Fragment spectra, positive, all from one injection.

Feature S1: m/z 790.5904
strong (>30%): 117.0911 [C6H13O2+] 175.1331 [C9H19O3+]
medium (5-30%): 99.0805 [C6H11O+] 115.0755 [C6H11O2+] 118.0944 184.0761 [C12H10NO+] 233.1749 [C12H25O4+] 447.3478
weak (<5%): 87.0450 97.0652 101.0963 [C6H13O+] 176.1366 291.2163 448.3493
ID: Likely CC(O)COC(C)COC(C)COC(C)COC(C)COC(C)COC(C)COC(C)COC(C)COC(C)COC(C)COC(C)COC(C)CO (C39H80O14, [M+NH4]+). Likely class: Organooxygen compounds. (p = 0.76). RT = 304 s.
Possible structures for C39H80O14 [M+NH4]+ (probability): CC(O)COC(C)COC(C)COC(C)COC(C)COC(C)COC(C)COC(C)COC(C)COC(C)COC(C)COC(C)COC(C)CO: 0.76 | something else: 0.24

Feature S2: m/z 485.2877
strong (>30%): 103.0390 [C4H7O3+] 313.2732 [C19H37O3+]
medium (5-30%): 81.0702 [C6H9+] 83.0857 [C6H11+] 85.1014 [C6H13+] 89.0607 [C4H9O2+] 95.0856 [C7H11+] 109.1012 [C8H13+] 314.2766
weak (<5%): 97.1021 [C7H13+] 123.1184 147.0460 155.0125 257.2505 447.3559
ID: Tentatively the lipid LPG 16:0 (C22H45O9P, [M+H]+). (p = 0.66). RT = 309 s

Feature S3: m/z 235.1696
strong (>30%): 235.1694 [C15H23O2+ (precursor)]
medium (5-30%): 179.1068 [C11H15O2+]
weak (<5%): 123.0441 [C7H7O2+] 172.9794 177.0571 178.0499 179.0850 180.1101 196.0603
ID: C15H23O2+; most likely C15H22O2 as [M+H]+. No structure assigned. This scan alone may not settle the call. (p = 0.75). RT = 312 s

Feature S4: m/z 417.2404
strong (>30%): 81.0701 [C6H9+] 95.0856 [C7H11+] 98.9843 [H4O4P+] 155.0106 [C3H8O5P+]
medium (5-30%): 79.0552 [C6H7+] 83.0865 [C6H11+] 89.0607 91.0553 93.0700 [C7H9+] 97.1021 [C7H13+] 107.0856 [C8H11+] 109.1014 [C8H13+] 119.0859 [C9H11+] 121.1027 123.1169 [C9H15+] 133.0876 133.1030 135.1183 137.1343 147.1189 149.1332 [C11H17+] 151.0966 151.1503 161.1347 163.1506 165.1655 184.0764 198.1887 245.2272 [C18H29+] 263.2367 [C18H31O+] 264.2404 319.2849 320.2927 376.2466
weak (<5%): 85.1017 [C6H13+] 175.1502
ID: Ion formula probably C21H38O6P+. (p = 0.64). RT = 313 s.
Possible structures for C21H37O6P [M+H]+ (probability): CPA(18:2(9Z,12Z)/0:0), CCCCCC=CCC=CCCCCCCCC(=O)OCC1COP(=O)(O)O1: 0.43 | something else: 0.57

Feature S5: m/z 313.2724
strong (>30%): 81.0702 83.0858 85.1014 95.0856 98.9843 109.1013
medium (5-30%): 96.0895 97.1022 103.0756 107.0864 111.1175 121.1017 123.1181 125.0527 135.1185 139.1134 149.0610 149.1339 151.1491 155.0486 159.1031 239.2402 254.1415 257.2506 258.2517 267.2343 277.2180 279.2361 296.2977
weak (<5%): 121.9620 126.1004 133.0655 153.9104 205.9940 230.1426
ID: By mass alone: 111.1175 C8H15+, 109.1013 C8H13+, 107.0864 C8H11+, 103.0756 C5H11O2+, 95.0856 C7H11+, 85.1014 C6H13+, 83.0858 C6H11+, 81.0702 C6H9+. No formula scored well. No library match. RT = 309 s

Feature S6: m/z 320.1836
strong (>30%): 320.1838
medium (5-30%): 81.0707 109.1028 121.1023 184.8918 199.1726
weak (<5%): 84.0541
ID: Ion formula probably C16H27NNaO4+. This scan alone may not settle the call. RT = 302 s

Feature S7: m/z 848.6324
strong (>30%): 117.0911 [C6H13O2+] 175.1331 [C9H19O3+]
medium (5-30%): 99.0805 [C6H11O+] 115.0754 [C6H11O2+] 118.0945 233.1749 [C12H25O4+] 447.3474 [C28H47O4+] 573.4873
weak (<5%): 81.0702 87.0442 95.0856 97.0649 101.0961 [C6H13O+] 146.9822 176.1360 184.0735 291.2217 448.3498
ID: Likely CC(O)COC(C)COC(C)COC(C)COC(C)COC(C)COC(C)COC(C)COC(C)COC(C)COC(C)COC(C)COC(C)COC(C)CO (C42H86O15, [M+NH4]+). Likely class: Organooxygen compounds. (p = 0.77). RT = 311 s.
Possible structures for C42H86O15 [M+NH4]+ (probability): CC(O)COC(C)COC(C)COC(C)COC(C)COC(C)COC(C)COC(C)COC(C)COC(C)COC(C)COC(C)COC(C)COC(C)CO: 0.77 | something else: 0.23

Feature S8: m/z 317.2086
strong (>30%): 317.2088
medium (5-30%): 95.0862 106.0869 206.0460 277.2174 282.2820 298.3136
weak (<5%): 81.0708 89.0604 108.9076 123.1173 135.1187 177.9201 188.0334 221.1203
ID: Ion formula probably C18H30NaO3+. This scan alone may not settle the call. RT = 312 s

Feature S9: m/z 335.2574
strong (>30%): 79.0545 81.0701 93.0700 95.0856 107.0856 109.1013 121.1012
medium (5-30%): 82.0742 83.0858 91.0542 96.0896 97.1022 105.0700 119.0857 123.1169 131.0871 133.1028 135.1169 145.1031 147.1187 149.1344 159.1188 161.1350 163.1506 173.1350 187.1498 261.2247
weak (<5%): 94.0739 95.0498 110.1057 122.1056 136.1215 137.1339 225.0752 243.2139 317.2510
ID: By mass alone: 135.1169 C10H15+, 123.1169 C9H15+, 121.1012 C9H13+, 119.0857 C9H11+, 109.1013 C8H13+, 107.0856 C8H11+, 105.0700 C8H9+, 95.0856 C7H11+, 93.0700 C7H9+, 91.0542 C7H7+, 83.0858 C6H11+, 81.0701 C6H9+, 79.0545 C6H7+. Commonly read as 91.0542 (benzyl or tropylium), though other structures fit. Tentative formulas, best first: C21H35O3+ (75% of fragment height). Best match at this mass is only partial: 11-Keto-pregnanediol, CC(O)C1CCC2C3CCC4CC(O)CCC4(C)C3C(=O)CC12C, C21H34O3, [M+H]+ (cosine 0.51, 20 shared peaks). RT = 305 s

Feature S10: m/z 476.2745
strong (>30%): 89.0598 [C4H9O2+] 313.2741 [C19H37O3+] 433.2324 [C19H39NaO7P+]
medium (5-30%): 81.0707 [C6H9+] 95.0865 [C7H11+] 103.0390 [C4H7O3+] 107.0864 [C8H11+] 117.0913 [C6H13O2+] 119.0867 120.9676 123.1183 125.0974 147.1019 [C7H15O3+] 175.1349 195.0055 205.1463 308.1478 337.2791 415.2211 [C19H37NaO6P+] 434.2365 447.3550 476.2737 [C21H44NNaO7P+ (precursor)]
weak (<5%): 83.0499 [C5H7O+] 83.0861 [C6H11+] 84.0452 87.0446 [C4H7O2+] 109.1018 [C8H13+] 115.0762 120.0899 133.0870 141.0923 184.0761 261.1281 314.2802 416.2318 430.2654
ID: Probably LPE 16:0, C21H44NO7P, as [M+Na]+. (p = 0.80). RT = 308 s

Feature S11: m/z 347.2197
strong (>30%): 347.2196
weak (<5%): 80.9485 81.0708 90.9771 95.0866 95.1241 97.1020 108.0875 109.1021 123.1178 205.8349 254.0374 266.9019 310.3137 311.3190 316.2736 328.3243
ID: Composition C19H32NaO4+; not identified further. This scan alone may not settle the call. RT = 310 s

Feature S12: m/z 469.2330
strong (>30%): 134.9819 [CH5NaO4P+] 469.2323 [C22H39NaO7P+ (precursor)]
medium (5-30%): 81.0701 [C6H9+] 89.0607 [C4H9O2+] 93.0708 [C7H9+] 95.0856 [C7H11+] 109.1025 121.1022 [C9H13+] 133.0877 335.2584 [C21H35O3+] 337.2793 357.2473 371.1692
weak (<5%): 79.0551 83.0862 97.0653 103.0394 105.0713 107.0866 115.0764 [C6H11O2+] 117.0920 119.0480 119.0867 123.0813 128.9551 133.1025 135.1182 147.1190 173.1338 184.0755 311.0856 336.2650 367.4018 395.0570 447.3529
ID: C22H39NaO7P+; most likely C22H39O7P as [M+Na]+. No structure assigned. This scan alone may not settle the call. (p = 0.92). RT = 307 s.
Possible structures for C22H39O7P [M+Na]+ (probability): CCC=CCC=CCC=CCCCCCCCC(=O)OCC(O)COP(=O)(O)OC (in silico): 0.13 | something else: 0.87

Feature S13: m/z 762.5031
strong (>30%): 120.9662 164.0086 [C2H8NNaO4P+] 184.0735 426.2379 [C20H38NNaO5P+] 457.2327 [C21H39NaO7P+] 621.4816
medium (5-30%): 81.0701 [C6H9+] 83.0864 [C6H11+] 89.0606 95.0856 [C7H11+] 107.0862 [C8H11+] 109.1024 121.1022 [C9H13+] 123.1182 137.0598 [C8H9O2+] 185.0770 186.0803 277.1801 [C17H25O3+] 278.1878 282.2796 [C18H36NO+] 295.1956 306.2830 328.2661 337.2730 359.2622 427.2488 458.2454 [C24H38NNaO4P+] 575.5150 589.4465 590.4631 599.5168 [C36H72O4P+] 622.4832 719.4827 720.4799 762.5057 [C41H74NNaO8P+ (precursor)]
weak (<5%): 93.0705
ID: Composition C41H74NNaO8P+; not identified further. This ion alone may not settle the call. (p = 0.92). RT = 306 s

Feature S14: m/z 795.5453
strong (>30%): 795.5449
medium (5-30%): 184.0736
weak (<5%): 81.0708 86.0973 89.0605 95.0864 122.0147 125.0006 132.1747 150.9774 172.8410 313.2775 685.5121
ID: By mass alone: 86.0973 C5H12N+, 81.0708 C6H9+. No formula scored well. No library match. RT = 305 s

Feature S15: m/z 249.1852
strong (>30%): 193.1225 [C12H17O2+ from *c1cc(C(C)=O)cc(C(C)(C)C)c1O] 249.1850 [C16H25O2+ (precursor)]
medium (5-30%): 133.0650 [C9H9O+] 137.0598 [C8H9O2+] 194.1259
weak (<5%): 124.0872 125.0906
ID: Likely 3',5'-Bis(tert-butyl)-4'-hydroxyacetophenone, CC(=O)c1cc(C(C)(C)C)c(O)c(C(C)(C)C)c1 (C16H24O2, [M+H]+). (p = 0.86). RT = 312 s.
Possible structures for C16H24O2 [M+H]+ (probability): 3',5'-Bis(tert-butyl)-4'-hydroxyacetophenone, CC(=O)c1cc(C(C)(C)C)c(O)c(C(C)(C)C)c1: 0.86 | 1-(3,5-dibutyl-4-hydroxyphenyl)ethanone, CCCCc1cc(C(C)=O)cc(CCCC)c1O: 0.04 | something else: 0.10

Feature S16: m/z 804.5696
strong (>30%): 131.0705 [C6H11O3+]
medium (5-30%): 103.0755 [C5H11O2+] 117.0912 [C6H13O2+] 132.0739 175.1356 189.1124 [C9H17O4+]
weak (<5%): 184.0737 447.3477
ID: C39H82NO15+; most likely C39H78O15 as [M+NH4]+. No structure assigned. (p = 0.77). RT = 303 s.
Possible structures for C39H78O15 [M+NH4]+ (probability): CC(O)COC(C)COC(C)COC(C)COC(C)COC(C)COC(C)COC(C)COC(C)COC(C)COC(C)COC(C)COC(C)C(=O)O (in silico): 0.07 | CC(O)COC(C)COC(C)COC(C)COC(C)COC(C)COC(C)COC(C)COC(C)COC(C)COC(C)COC(C)COCCC(=O)O: 0.06 | something else: 0.87

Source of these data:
Organism: Zea mays with Bacillus subtilis
Instrument: Q-Exactive
Preparation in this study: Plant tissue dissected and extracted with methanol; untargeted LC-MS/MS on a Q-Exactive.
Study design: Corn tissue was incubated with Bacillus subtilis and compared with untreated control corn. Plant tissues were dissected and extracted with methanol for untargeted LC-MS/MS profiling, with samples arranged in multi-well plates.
Material: corn plant tissue
Extract: methanol
Treatment: Bacillus subtilis inoculation
Dataset: Corn-Bacillus Interaction V
Keywords: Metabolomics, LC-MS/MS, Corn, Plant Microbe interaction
